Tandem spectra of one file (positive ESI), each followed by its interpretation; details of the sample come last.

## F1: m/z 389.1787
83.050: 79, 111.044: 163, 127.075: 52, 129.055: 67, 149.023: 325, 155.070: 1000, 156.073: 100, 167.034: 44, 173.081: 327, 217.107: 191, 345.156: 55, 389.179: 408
Tentatively 1,4,7,14,17-pentaoxacyclotricosane-8,13,18,23-tetrone, O=C1CCCCC(=O)OCCOC(=O)CCCCC(=O)OCCOCCO1 (C18H28O9, [M+H]+). Retention 10.3 min.
Chance of each structure for C18H28O9 [M+H]+: 0.65 1,4,7,14,17-pentaoxacyclotricosane-8,13,18,23-tetrone, O=C1CCCCC(=O)OCCOC(=O)CCCCC(=O)OCCOCCO1; 0.35 other
Assigned peaks: 83.050 = C5H7O+; 111.044 = C6H7O2+; 127.075 = C7H11O2+; 129.055 = C6H9O3+; 149.023 = C8H5O3+; 167.034 = C8H7O4+; 217.107 = C10H17O5+; 345.156 = C16H25O8+ (loss of C2H4O); 389.179 = precursor

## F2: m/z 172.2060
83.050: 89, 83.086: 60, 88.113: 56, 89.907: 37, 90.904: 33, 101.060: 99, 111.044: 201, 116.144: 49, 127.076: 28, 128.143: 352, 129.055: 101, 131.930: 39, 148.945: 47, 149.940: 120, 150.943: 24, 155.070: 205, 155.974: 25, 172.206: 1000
Ion formula probably C11H26N+. This scan alone may not settle the call. Retention 10.9 min.

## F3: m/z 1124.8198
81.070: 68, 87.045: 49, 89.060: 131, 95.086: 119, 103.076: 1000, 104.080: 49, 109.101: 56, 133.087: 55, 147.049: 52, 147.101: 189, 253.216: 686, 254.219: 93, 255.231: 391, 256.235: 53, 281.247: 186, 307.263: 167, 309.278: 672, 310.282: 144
Low-mass fragments fit 95.086 C7H11+, 89.060 C4H9O2+, 81.070 C6H9+. Retention 10.5 min.

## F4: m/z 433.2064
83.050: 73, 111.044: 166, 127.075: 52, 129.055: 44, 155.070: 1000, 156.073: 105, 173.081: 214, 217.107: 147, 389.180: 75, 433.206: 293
Tentatively 1,4,7,14,17,20-hexaoxacyclohexacosane-8,13,21,26-tetrone, O=C1CCCCC(=O)OCCOCCOC(=O)CCCCC(=O)OCCOCCO1 (C20H32O10, [M+H]+). Likely class: Carboxylic acids and derivatives. Retention 10.8 min.
Chance of each structure for C20H32O10 [M+H]+: 0.67 1,4,7,14,17,20-hexaoxacyclohexacosane-8,13,21,26-tetrone, O=C1CCCCC(=O)OCCOCCOC(=O)CCCCC(=O)OCCOCCO1; 0.33 other
Assigned peaks: 83.050 = C5H7O+; 111.044 = C6H7O2+; 127.075 = C7H11O2+; 129.055 = C6H9O3+; 217.107 = C10H17O5+; 389.180 = C18H29O9+ (loss of C2H4O); 433.206 = precursor

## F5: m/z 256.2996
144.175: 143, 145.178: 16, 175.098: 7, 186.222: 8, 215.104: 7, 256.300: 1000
Ion formula C17H38N+; adduct and structure open. Likely class: Organonitrogen compounds. This scan alone may not settle the call. Retention 10.1 min.
Assigned peaks: 144.175 = C9H22N+; 186.222 = C12H28N+ (loss of C5H10); 256.300 = precursor

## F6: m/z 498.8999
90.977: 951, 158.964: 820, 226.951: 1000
Probably not a sample metabolite as such: salt cluster ion, C7H3O10F6Na6+. Retention 10.8 min.

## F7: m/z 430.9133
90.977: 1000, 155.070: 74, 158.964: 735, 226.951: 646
Likely inorganic or metal-containing ion. Retention 10.8 min.

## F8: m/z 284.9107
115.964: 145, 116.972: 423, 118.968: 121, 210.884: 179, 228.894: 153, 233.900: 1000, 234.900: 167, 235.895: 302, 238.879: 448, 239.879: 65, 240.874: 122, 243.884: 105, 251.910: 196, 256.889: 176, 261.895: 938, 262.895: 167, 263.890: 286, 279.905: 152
Likely inorganic or metal-containing ion. Retention 10.9 min.

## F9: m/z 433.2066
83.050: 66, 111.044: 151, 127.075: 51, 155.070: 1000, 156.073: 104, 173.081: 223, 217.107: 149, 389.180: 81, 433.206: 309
Tentatively 1,4,7,14,17,20-hexaoxacyclohexacosane-8,13,21,26-tetrone, O=C1CCCCC(=O)OCCOCCOC(=O)CCCCC(=O)OCCOCCO1 (C20H32O10, [M+H]+). Likely class: Carboxylic acids and derivatives. Retention 10.1 min.
Chance of each structure for C20H32O10 [M+H]+: 0.67 1,4,7,14,17,20-hexaoxacyclohexacosane-8,13,21,26-tetrone, O=C1CCCCC(=O)OCCOCCOC(=O)CCCCC(=O)OCCOCCO1; 0.33 other
Assigned peaks: 83.050 = C5H7O+; 111.044 = C6H7O2+; 127.075 = C7H11O2+; 217.107 = C10H17O5+; 389.180 = C18H29O9+ (loss of C2H4O); 433.206 = precursor

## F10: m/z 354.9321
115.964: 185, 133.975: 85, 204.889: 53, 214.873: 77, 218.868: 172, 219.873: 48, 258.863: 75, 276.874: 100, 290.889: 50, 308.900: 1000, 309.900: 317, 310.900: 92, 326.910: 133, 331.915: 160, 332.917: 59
Likely inorganic or metal-containing ion. Retention 10.9 min.

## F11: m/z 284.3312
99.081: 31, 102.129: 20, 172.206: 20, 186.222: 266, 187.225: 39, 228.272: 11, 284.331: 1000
Ion formula probably C19H42N+. Retention 10.8 min.
Assigned peaks: 102.129 = C6H16N+; 172.206 = C11H26N+; 186.222 = C12H28N+ (loss of C7H14); 284.331 = precursor

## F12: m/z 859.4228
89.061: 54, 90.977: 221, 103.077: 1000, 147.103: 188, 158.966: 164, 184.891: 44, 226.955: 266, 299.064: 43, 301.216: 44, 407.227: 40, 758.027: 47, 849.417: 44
Low-mass fragments fit 103.077 C5H11O2+, 89.061 C4H9O2+. Retention 10.8 min.

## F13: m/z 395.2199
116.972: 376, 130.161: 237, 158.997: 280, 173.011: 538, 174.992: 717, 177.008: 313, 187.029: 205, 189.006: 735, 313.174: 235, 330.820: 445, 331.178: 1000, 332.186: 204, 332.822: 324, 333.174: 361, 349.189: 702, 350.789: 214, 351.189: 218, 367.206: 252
Low-mass fragments fit 130.161 C8H20N+. Retention 10.9 min.

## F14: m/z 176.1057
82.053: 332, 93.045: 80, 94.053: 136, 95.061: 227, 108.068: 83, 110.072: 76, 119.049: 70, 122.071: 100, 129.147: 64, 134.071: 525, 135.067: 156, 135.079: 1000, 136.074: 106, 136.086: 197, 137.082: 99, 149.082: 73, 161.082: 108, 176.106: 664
Ion formula probably C11H14NO+. This scan alone may not settle the call. Retention 10.8 min.
Assigned peaks: 119.049 = C8H7O+ (loss of C3H7N); 135.079 = C9H11O+ (loss of C2H3N); 176.106 = precursor

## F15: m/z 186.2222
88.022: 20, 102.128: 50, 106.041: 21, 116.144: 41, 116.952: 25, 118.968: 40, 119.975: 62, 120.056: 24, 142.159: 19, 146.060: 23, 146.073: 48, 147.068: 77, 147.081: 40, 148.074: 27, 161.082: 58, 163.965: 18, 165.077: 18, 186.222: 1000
Ion formula probably C12H28N+. Retention 10.8 min.

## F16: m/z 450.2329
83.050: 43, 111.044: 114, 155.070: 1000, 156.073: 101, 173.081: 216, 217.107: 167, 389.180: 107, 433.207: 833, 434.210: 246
[M+NH4]+ of C20H32O10, probably 1,4,7,14,17,20-hexaoxacyclohexacosane-8,13,21,26-tetrone, O=C1CCCCC(=O)OCCOCCOC(=O)CCCCC(=O)OCCOCCO1. Likely class: Carboxylic acids and derivatives. Retention 10.6 min.
Chance of each structure for C20H32O10 [M+NH4]+: 0.74 1,4,7,14,17,20-hexaoxacyclohexacosane-8,13,21,26-tetrone, O=C1CCCCC(=O)OCCOCCOC(=O)CCCCC(=O)OCCOCCO1; 0.26 other
Assigned peaks: 83.050 = C5H7O+; 111.044 = C6H7O2+; 217.107 = C10H17O5+; 389.180 = C18H29O9+ (loss of C2H7NO); 433.207 = C20H33O10+ (loss of NH3)

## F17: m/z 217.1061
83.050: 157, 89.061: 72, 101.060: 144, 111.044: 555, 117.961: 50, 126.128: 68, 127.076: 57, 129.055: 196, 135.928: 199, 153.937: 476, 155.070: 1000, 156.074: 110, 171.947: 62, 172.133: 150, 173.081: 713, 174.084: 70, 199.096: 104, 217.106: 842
Ion formula probably C10H17O5+. May be an in-source fragment. Retention 10.9 min.
Assigned peaks: 83.050 = C5H7O+; 89.061 = C4H9O2+; 101.060 = C5H9O2+; 111.044 = C6H7O2+; 127.076 = C7H11O2+ (loss of C3H6O3); 129.055 = C6H9O3+ (loss of C4H8O2); 199.096 = C10H15O4+ (loss of H2O); 217.106 = precursor

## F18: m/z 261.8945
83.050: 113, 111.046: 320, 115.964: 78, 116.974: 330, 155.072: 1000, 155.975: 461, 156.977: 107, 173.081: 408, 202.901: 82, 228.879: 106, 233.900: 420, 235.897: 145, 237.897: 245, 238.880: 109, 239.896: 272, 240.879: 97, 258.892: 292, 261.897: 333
Likely inorganic or metal-containing ion. Retention 10.9 min.

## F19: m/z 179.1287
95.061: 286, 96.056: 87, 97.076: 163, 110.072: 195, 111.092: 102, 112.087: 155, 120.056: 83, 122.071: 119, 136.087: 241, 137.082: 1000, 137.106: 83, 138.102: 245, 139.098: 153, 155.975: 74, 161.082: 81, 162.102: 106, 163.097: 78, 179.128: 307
Ion formula C9H15N4+; adduct and structure open. This scan alone may not settle the call. Retention 10.7 min.
Assigned peaks: 95.061 = C5H7N2+ (loss of C4H8N2); 96.056 = C4H6N3+ (loss of C5H9N); 97.076 = C5H9N2+ (loss of C4H6N2); 110.072 = C5H8N3+ (loss of C4H7N); 111.092 = C6H11N2+ (loss of C3H4N2); 112.087 = C5H10N3+ (loss of C4H5N); 120.056 = C6H6N3+ (loss of C3H9N); 122.071 = C6H8N3+ (loss of C3H7N); 136.087 = C7H10N3+ (loss of C2H5N); 137.082 = C6H9N4+ (loss of C3H6); 138.102 = C7H12N3+ (loss of C2H3N); 139.098 = C6H11N4+ (loss of C3H4); 162.102 = C9H12N3+ (loss of NH3); 163.097 = C8H11N4+ (loss of CH4); 179.128 = precursor

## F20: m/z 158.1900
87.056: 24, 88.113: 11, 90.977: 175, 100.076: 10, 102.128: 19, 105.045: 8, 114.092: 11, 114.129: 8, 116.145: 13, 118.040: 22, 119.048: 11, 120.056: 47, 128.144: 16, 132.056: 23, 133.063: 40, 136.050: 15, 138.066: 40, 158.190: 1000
Likely inorganic or metal-containing ion. This scan alone may not settle the call. Retention 10.8 min.

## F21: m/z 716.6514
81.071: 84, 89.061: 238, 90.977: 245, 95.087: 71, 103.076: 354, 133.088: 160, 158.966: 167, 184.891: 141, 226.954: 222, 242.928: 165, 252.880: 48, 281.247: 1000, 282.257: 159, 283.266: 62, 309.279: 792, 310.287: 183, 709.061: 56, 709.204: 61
Low-mass fragments fit 95.087 C7H11+, 89.061 C4H9O2+, 81.071 C6H9+. Retention 10.8 min.

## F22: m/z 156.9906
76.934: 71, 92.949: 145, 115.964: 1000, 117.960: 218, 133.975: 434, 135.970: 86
Likely inorganic or metal-containing ion. Retention 10.9 min.

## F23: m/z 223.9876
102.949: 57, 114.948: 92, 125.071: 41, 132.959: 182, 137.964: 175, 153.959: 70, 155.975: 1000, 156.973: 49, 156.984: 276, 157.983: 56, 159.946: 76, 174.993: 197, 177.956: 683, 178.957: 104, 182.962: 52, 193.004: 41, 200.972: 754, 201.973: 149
Likely inorganic or metal-containing ion. Retention 10.9 min.

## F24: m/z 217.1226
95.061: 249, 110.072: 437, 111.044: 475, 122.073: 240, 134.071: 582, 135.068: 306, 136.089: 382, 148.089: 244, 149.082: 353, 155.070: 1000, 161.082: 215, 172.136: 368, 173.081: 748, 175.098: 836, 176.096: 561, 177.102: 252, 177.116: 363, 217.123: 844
Low-mass fragments fit 95.061 C5H7N2+. Retention 10.7 min.

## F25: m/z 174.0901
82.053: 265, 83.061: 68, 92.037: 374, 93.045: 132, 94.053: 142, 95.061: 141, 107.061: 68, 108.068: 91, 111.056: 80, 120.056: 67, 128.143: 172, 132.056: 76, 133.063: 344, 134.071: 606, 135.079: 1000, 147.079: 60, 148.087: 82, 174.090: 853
No confident match or formula. Retention 10.7 min.

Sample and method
Organism: Homo sapiens
Instrument: Q Exactive
Preparation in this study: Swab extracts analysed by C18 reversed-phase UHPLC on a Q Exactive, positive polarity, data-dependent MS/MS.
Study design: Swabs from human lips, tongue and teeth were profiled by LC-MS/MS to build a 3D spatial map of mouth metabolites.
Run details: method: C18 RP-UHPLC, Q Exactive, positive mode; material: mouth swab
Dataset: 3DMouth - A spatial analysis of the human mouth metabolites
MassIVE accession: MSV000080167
